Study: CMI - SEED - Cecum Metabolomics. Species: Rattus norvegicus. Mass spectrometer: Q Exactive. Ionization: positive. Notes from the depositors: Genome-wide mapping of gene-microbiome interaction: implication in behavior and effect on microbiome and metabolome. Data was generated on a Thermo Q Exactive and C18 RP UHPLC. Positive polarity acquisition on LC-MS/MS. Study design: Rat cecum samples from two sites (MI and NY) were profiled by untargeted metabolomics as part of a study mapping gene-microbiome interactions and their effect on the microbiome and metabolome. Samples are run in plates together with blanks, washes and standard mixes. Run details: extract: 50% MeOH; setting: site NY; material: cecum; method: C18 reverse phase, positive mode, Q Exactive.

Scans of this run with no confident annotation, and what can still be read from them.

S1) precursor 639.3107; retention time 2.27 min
* 72.0810 = 3
* 80.9473 = 4
* 86.0968 = 3
* 110.0712 = 33 <C5H8N3+>
* 122.0709 = 3
* 135.1093 = 3
* 166.0613 = 7 <C7H8N3O2+>
* 167.0924 = 7
* 179.0927 = 7 <C8H11N4O+>
* 181.9320 = 3
* 195.0883 = 5 <C8H11N4O2+>
* 197.1036 = 15 <C8H13N4O2+>
* 207.0872 = 5
* 208.0712 = 14 <C9H10N3O3+>
* 225.0985 = 100 <C9H13N4O3+>
* 280.8483 = 3
* 332.9057 = 4
* 338.1827 = 19 <C15H24N5O4+>
What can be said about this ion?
Best ion formula, uncertain: C27H43N8O10+.

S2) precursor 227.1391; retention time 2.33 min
* 72.0811 = 9 <C4H10N+>
* 86.0600 = 4 <C4H8NO+>
* 86.0967 = 29 <C5H12N+>
* 90.9764 = 4
* 114.0546 = 6 <C5H8NO2+>
* 129.0655 = 6 <C5H9N2O2+ loss of C6H10O>
* 157.0608 = 100 <C6H9N2O3+ (*C1(CC)C(=O)NC(=O)NC1=O)>
Annotation?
[M+H]+ of C11H18N2O3, probably pentobarbital, CCCC(C)C1(CC)C(=O)NC(=O)NC1=O.
Structure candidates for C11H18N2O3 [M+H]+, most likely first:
  75% pentobarbital, CCCC(C)C1(CC)C(=O)NC(=O)NC1=O
  5% 5-ethyl-5-pentan-3-yl-1,3-diazinane-2,4,6-trione, CCC(CC)C1(CC)C(=O)NC(=O)NC1=O
  20% other

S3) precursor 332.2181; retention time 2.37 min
* 61.9324 = 3
* 62.9549 = 3
* 70.0656 = 6 <C4H8N+>
* 72.0810 = 100 <C4H10N+>
* 74.0604 = 46 <C3H8NO+>
* 84.0811 = 4
* 86.0965 = 17 <C5H12N+>
* 120.0808 = 4 <C8H10N+>
* 128.1070 = 39 <C7H14NO+>
* 129.1024 = 4 <C6H13N2O+>
* 132.1020 = 19 <C6H14NO2+>
* 138.0914 = 5 <C8H12NO+>
* 155.1173 = 5 <C8H15N2O+>
* 173.1284 = 65 <C8H17N2O2+>
* 187.1439 = 7 <C9H19N2O2+>
* 189.8707 = 4
* 201.1238 = 55 <C9H17N2O3+>
* 215.1395 = 7 <C10H19N2O3+>
* 233.1495 = 51 <C10H21N2O4+ loss of C5H9NO>
What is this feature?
Ion C15H30N3O5+, likely [M+H]+ of C15H29N3O5; structure open. Class: Polypeptides.
Structure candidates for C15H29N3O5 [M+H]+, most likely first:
  16% Val-Thr-Leu, CC(C)CC(NC(=O)C(NC(=O)C(N)C(C)C)C(C)O)C(=O)O
  6% Val-Thr-Ile, CCC(C)C(NC(=O)C(NC(=O)C(N)C(C)C)C(C)O)C(=O)O
  78% other

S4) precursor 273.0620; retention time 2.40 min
* 128.9885 = 5
* 136.1326 = 5
* 202.0615 = 30 <C10H8N3O2+ loss of C2HNO2>
* 246.0508 = 23 <C11H8N3O4+ loss of HCN>
* 248.0660 = 6
* 273.0614 = 100 <C12H9N4O4+ (precursor)>
What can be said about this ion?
Best ion formula, uncertain: C12H9N4O4+.
Structure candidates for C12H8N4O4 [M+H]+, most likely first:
  11% 7-methyl-2,4-dioxo-1H-benzo[g]pteridine-8-carboxylic acid, Cc1cc2nc3c(=O)[nH]c(=O)[nH]c3nc2cc1C(=O)O
  4% 8-methyl-2,4-dioxo-1H-benzo[g]pteridine-7-carboxylic acid, Cc1cc2nc3[nH]c(=O)[nH]c(=O)c3nc2cc1C(=O)O
  3% 10-methyl-2,4-dioxobenzo[g]pteridine-7-carboxylic acid, Cn1c2nc(=O)[nH]c(=O)c-2nc2cc(C(=O)O)ccc21
  82% other

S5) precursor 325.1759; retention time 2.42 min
* 55.0547 = 3 <C4H7+>
* 83.0492 = 1 <C5H7O+>
* 101.0597 = 3 <C5H9O2+>
* 125.0710 = 1 <C6H9N2O+>
* 126.0547 = 1 <C6H8NO2+>
* 207.1128 = 9 <C11H15N2O2+>
* 225.1234 = 11 <C11H17N2O3+>
* 226.1260 = 1
* 307.1646 = 4 <C16H23N2O4+ loss of H2O>
* 325.1755 = 100 <C16H25N2O5+ (precursor)>
Best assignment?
Best ion formula, uncertain: C16H25N2O5+. This scan alone may not settle the call.

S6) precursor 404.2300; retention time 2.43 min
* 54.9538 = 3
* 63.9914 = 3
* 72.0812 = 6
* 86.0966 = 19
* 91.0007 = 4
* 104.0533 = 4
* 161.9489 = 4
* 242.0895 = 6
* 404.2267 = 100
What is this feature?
Low-mass fragments fit 86.0966 C5H12N+, 72.0812 C4H10N+. Often a marker: 86.0966 (leucine or isoleucine immonium); isomers are possible.

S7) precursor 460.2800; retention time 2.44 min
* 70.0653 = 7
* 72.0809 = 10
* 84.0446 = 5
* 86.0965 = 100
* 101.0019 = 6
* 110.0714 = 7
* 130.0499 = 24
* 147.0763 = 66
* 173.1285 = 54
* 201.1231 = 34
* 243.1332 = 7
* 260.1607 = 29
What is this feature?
Tentative formulas, best first: C25H38N3O5+, score 0.70. Top candidate: [M+H]+ of C25H37N3O5. Under C25H38N3O5+: assigned ions: 260.1607 C11H22N3O4+, 243.1332 C11H19N2O4+, 201.1231 C9H17N2O3+, 173.1285 C8H17N2O2+, 147.0763 C5H11N2O3+, 130.0499 C5H8NO3+, 110.0714 C5H8N3+, 86.0965 C5H12N+, 84.0446 C4H6NO+, 72.0809 C4H10N+, 70.0653 C4H8N+.

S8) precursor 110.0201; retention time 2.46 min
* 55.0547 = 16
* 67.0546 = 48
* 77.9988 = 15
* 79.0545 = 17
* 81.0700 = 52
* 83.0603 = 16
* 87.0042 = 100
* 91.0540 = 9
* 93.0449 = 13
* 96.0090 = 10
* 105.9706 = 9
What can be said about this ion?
Reads as magnesium adduct ion (MgC2H4N3O+). This scan alone may not settle the call.

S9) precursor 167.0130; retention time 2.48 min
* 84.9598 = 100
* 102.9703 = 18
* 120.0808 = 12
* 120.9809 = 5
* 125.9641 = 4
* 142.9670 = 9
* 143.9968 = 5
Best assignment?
Reads as calcium adduct ion (CaC5H7N2O2+).

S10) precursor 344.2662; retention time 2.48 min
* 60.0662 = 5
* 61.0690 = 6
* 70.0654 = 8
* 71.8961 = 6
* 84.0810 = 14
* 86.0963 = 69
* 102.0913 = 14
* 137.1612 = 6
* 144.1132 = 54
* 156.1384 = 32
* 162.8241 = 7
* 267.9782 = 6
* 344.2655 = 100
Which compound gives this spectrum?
Low-mass fragments fit 156.1384 C9H18NO+, 144.1132 C6H14N3O+, 102.0913 C5H12NO+, 86.0963 C5H12N+, 84.0810 C5H10N+, 70.0654 C4H8N+. Often a marker: 86.0963 (leucine or isoleucine immonium), 84.0810 (lysine or pipecolate immonium); isomers are possible.

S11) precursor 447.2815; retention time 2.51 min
* 60.0297 = 4
* 68.0880 = 5
* 70.0653 = 11 <C4H8N+>
* 72.0811 = 11 <C4H10N+>
* 74.0605 = 6 <C3H8NO+>
* 86.0965 = 80 <C5H12N+>
* 101.0707 = 6 <C4H9N2O+>
* 129.1014 = 7 <C6H13N2O+>
* 134.0814 = 43 <C5H12NO3+>
* 159.1133 = 7 <C7H15N2O2+>
* 173.1285 = 100 <C8H17N2O2+>
* 190.1313 = 5
* 201.1234 = 66 <C9H17N2O3+>
* 229.1552 = 33 <C11H21N2O3+>
* 247.1651 = 29 <C11H23N2O4+>
* 328.2131 = 5 <C17H30NO5+>
Which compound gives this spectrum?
Ion C20H39N4O7+, likely [M+H]+ of C20H38N4O7; structure open.

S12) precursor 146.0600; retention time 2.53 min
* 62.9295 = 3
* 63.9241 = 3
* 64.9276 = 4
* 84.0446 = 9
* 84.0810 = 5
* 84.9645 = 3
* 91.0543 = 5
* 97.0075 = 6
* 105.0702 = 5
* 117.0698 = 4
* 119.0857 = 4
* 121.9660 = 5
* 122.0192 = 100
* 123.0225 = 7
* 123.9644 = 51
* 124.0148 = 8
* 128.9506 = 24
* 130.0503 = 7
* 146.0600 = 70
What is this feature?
Composition C9H8NO+; not identified further. Much of the strong signal is not assigned to this ion.

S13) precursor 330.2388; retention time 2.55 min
* 57.9150 = 2
* 70.0653 = 3
* 72.0810 = 100 <C4H10N+>
* 86.0964 = 13 <C5H12N+>
* 120.0801 = 4
* 135.9700 = 3
* 158.9505 = 4
* 171.1490 = 66 <C9H19N2O+>
* 199.1441 = 27 <C10H19N2O2+>
* 231.1696 = 4 <C11H23N2O3+ loss of C5H9NO>
* 266.0333 = 4
* 306.0441 = 3
Annotation?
Ion C16H32N3O4+, likely [M+H]+ of C16H31N3O4; structure open.
Structure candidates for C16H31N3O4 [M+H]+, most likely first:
  29% Val-Val-Leu, CC(C)CC(NC(=O)C(NC(=O)C(N)C(C)C)C(C)C)C(=O)O
  18% Val-Val-Ile, CCC(C)C(NC(=O)C(NC(=O)C(N)C(C)C)C(C)C)C(=O)O
  53% other

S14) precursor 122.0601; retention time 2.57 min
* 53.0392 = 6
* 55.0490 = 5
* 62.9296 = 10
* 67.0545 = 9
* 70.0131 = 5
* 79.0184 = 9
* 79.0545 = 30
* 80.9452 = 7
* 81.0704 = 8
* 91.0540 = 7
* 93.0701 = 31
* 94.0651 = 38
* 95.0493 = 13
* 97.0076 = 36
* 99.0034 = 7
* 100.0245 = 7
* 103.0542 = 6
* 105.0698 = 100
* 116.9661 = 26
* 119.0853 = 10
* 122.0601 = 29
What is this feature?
Composition C7H8NO+; not identified further.

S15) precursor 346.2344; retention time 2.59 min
* 70.0651 = 6 <C4H8N+>
* 74.0603 = 8 <C3H8NO+>
* 86.0965 = 36 <C5H12N+>
* 101.0710 = 14 <C4H9N2O+>
* 187.1440 = 100 <C9H19N2O2+>
* 211.9955 = 6
* 236.7611 = 7
* 302.1138 = 6
Which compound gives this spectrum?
[M+H]+ of C16H31N3O5; a weak lead is Thr-Ile-Leu, CCC(C)C(NC(=O)C(N)C(C)O)C(=O)NC(CC(C)C)C(=O)O or something close to it. Class: Polypeptides.
Structure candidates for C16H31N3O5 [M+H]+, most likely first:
  8% Thr-Ile-Leu, CCC(C)C(NC(=O)C(N)C(C)O)C(=O)NC(CC(C)C)C(=O)O
  5% Thr-Ile-Ile, CCC(C)C(NC(=O)C(NC(=O)C(N)C(C)O)C(C)CC)C(=O)O
  5% Thr-Leu-Leu, CC(C)CC(NC(=O)C(CC(C)C)NC(=O)C(N)C(C)O)C(=O)O
  4% Thr-Leu-Ile, CCC(C)C(NC(=O)C(CC(C)C)NC(=O)C(N)C(C)O)C(=O)O
  78% other

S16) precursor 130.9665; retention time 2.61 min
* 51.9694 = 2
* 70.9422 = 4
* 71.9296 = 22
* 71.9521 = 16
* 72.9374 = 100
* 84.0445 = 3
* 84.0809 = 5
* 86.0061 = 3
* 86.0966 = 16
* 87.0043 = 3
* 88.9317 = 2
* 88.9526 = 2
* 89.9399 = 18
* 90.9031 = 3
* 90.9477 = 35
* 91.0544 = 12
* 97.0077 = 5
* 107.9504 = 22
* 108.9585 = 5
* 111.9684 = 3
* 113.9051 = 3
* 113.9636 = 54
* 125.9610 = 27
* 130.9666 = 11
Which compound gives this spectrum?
Reads as inorganic or metal-containing ion.

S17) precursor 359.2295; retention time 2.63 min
* 70.0655 = 6 <C4H8N+>
* 86.0965 = 80 <C5H12N+>
* 132.1018 = 8 <C6H14NO2+>
* 141.1018 = 11 <C7H13N2O+>
* 155.1180 = 25 <C8H15N2O+>
* 183.1130 = 23 <C9H15N2O2+>
* 200.1394 = 100 <C9H18N3O2+>
* 228.1342 = 8 <C10H18N3O3+>
* 229.1540 = 6 <C11H21N2O3+>
* 282.1791 = 5
What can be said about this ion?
[M+H]+ of C16H30N4O5; a weak lead is Asn-Ile-Leu, CCC(C)C(NC(=O)C(N)CC(N)=O)C(=O)NC(CC(C)C)C(=O)O or something close to it. Class: Polypeptides.

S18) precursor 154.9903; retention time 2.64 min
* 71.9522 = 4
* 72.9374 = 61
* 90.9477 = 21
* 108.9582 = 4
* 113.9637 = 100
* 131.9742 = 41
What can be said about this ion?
Reads as inorganic or metal-containing ion.

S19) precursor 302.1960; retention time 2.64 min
* 66.9281 = 4
* 84.0809 = 6 <C5H10N+>
* 86.0964 = 9 <C5H12N+>
* 101.0597 = 9 <C5H9O2+>
* 112.0758 = 44 <C6H10NO+>
* 120.0793 = 4
* 129.1024 = 4
* 140.0703 = 45 <C7H10NO2+>
* 146.1352 = 4
* 147.0350 = 4
* 184.1331 = 8 <C10H18NO2+>
* 203.0294 = 4
* 266.1749 = 28 <C15H24NO3+ loss of 2 H2O>
* 267.1778 = 4
* 302.1965 = 100 <C15H28NO5+ (precursor)>
Which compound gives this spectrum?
Ion C15H28NO5+, likely [M+H]+ of C15H27NO5; structure open.
